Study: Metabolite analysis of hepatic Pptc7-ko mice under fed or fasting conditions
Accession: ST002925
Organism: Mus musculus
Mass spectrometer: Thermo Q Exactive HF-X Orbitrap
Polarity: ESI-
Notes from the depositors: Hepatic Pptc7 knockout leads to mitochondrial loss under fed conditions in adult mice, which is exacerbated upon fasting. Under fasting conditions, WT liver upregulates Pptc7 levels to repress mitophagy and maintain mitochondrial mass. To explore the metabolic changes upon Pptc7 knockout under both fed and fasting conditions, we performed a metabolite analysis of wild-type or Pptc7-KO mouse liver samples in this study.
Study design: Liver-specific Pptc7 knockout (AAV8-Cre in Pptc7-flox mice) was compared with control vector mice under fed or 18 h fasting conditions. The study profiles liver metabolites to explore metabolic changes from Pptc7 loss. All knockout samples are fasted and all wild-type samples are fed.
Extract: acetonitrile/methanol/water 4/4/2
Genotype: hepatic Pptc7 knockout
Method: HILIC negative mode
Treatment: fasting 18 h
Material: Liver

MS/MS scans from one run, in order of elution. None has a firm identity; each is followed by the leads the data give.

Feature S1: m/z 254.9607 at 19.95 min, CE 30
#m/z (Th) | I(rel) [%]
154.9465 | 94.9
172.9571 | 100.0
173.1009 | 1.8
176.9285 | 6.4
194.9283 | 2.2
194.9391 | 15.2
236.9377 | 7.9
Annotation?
Reads as inorganic or metal-containing ion. The spectrum may be mixed.

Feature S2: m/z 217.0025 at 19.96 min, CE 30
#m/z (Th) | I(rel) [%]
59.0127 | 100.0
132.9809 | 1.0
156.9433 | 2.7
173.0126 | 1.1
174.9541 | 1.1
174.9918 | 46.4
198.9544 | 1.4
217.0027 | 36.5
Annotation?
Candidate ion formulas, none certain: C4H11O6P2- (score 0.39, explains 83%). Mass differences fit C2H2O to 174.9918.

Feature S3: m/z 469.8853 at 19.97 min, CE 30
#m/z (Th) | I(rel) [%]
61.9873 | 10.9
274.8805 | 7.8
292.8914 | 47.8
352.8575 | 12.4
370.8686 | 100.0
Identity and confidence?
Reads as inorganic or metal-containing ion.

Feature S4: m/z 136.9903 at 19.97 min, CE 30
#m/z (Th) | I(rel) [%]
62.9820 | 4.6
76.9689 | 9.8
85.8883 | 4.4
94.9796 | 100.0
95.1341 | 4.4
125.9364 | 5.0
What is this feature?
Reads as inorganic or metal-containing ion. A better scan would help confirm this.

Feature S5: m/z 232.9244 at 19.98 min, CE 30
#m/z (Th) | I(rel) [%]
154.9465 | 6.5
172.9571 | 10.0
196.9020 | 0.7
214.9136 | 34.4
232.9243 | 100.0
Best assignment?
Reads as inorganic or metal-containing ion.

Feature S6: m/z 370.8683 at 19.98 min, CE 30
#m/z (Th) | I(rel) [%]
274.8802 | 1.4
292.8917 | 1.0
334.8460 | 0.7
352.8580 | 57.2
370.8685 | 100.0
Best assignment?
Reads as inorganic or metal-containing ion.

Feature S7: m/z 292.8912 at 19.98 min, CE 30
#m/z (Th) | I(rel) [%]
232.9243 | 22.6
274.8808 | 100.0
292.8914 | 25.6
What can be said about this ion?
Reads as inorganic or metal-containing ion. A better scan would help confirm this.

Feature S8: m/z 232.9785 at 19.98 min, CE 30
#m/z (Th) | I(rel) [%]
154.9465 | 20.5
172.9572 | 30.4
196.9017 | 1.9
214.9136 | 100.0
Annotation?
Reads as inorganic or metal-containing ion. The spectrum may be mixed.

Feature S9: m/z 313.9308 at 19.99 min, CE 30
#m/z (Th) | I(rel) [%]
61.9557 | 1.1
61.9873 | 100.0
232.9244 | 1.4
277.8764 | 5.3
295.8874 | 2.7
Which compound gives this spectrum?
Reads as inorganic or metal-containing ion.

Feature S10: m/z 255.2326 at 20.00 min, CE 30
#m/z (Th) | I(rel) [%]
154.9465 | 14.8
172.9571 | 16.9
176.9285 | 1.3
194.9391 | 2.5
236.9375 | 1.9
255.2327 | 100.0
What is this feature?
Best ion formula, uncertain: C16H31O2-.

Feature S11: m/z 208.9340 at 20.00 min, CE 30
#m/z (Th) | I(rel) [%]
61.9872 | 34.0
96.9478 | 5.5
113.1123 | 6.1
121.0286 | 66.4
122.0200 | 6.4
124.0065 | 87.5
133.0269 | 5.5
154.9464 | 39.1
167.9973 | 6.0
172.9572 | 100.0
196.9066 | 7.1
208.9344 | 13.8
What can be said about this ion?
Reads as metal adduct ion.

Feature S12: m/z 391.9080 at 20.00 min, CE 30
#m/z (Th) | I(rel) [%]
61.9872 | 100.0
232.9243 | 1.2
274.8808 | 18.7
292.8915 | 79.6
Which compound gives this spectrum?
Reads as inorganic or metal-containing ion.

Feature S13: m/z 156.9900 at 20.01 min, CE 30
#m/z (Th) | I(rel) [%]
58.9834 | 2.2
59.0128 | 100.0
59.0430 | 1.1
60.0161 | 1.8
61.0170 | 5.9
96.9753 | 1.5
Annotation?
Mass differences fit H3PO4 to 59.0128. The spectrum may be mixed.

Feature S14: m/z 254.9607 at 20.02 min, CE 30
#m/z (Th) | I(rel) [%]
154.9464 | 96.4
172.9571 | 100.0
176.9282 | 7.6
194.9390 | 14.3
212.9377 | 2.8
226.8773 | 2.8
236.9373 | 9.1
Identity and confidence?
Reads as inorganic or metal-containing ion. The spectrum may be mixed.

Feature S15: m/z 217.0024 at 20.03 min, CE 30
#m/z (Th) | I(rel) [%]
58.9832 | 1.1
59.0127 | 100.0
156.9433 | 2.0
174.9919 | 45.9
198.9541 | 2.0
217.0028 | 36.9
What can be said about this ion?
Candidate ion formulas, none certain: C4H11O6P2- (score 0.14, explains 81%). Mass differences fit C2H2O to 174.9919.

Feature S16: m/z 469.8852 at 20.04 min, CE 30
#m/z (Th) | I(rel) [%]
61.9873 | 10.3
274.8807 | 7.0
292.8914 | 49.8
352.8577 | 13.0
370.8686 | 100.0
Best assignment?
Reads as inorganic or metal-containing ion.

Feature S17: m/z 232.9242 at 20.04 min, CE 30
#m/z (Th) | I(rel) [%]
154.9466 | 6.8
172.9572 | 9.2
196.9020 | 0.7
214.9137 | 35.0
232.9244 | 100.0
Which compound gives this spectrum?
Reads as inorganic or metal-containing ion.

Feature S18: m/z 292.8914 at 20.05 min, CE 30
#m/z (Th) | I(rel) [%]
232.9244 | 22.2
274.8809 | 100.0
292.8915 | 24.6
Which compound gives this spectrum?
Reads as inorganic or metal-containing ion. A better scan would help confirm this.

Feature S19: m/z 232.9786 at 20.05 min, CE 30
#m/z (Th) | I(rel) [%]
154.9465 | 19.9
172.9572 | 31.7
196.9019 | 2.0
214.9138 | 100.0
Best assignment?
Reads as inorganic or metal-containing ion. The spectrum may be mixed.

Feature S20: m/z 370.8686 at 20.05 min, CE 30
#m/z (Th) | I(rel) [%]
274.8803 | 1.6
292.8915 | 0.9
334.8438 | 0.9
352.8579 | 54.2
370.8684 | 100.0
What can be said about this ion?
Reads as inorganic or metal-containing ion.

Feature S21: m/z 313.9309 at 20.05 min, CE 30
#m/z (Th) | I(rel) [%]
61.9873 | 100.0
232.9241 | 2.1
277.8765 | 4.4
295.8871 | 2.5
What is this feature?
Reads as inorganic or metal-containing ion.

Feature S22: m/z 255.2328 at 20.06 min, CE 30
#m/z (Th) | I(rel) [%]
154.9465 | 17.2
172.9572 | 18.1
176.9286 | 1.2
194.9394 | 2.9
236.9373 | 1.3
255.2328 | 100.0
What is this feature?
Best ion formula, uncertain: C16H31O2-.

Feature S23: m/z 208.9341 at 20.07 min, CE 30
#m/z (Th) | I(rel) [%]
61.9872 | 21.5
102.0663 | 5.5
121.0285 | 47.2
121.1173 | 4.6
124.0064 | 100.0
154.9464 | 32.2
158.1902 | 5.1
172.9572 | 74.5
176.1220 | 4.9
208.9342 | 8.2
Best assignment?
Reads as metal adduct ion.

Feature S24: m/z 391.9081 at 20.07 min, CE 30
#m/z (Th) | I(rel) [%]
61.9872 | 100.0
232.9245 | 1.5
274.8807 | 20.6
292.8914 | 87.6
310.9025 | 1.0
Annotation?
Reads as inorganic or metal-containing ion.

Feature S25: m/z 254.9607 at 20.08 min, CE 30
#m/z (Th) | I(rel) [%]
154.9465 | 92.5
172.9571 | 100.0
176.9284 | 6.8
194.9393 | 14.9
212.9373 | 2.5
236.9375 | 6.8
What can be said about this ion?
Reads as inorganic or metal-containing ion. The spectrum may be mixed.

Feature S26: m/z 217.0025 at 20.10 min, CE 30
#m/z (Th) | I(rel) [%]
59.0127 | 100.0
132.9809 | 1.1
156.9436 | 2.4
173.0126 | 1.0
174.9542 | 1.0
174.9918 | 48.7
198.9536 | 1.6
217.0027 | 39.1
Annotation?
Candidate ion formulas, none certain: C4H11O6P2- (score 0.36, explains 83%). Mass differences fit C2H2O to 174.9918.

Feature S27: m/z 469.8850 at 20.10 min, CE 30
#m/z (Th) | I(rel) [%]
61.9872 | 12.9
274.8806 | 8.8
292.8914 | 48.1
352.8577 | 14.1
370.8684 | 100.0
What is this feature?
Reads as inorganic or metal-containing ion.

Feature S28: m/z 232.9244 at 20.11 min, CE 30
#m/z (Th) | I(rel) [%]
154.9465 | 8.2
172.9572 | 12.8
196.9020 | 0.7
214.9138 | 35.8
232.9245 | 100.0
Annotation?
Reads as inorganic or metal-containing ion.

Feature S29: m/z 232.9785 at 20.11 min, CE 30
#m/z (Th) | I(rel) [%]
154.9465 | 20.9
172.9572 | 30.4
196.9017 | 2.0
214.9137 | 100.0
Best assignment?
Reads as inorganic or metal-containing ion. The spectrum may be mixed.
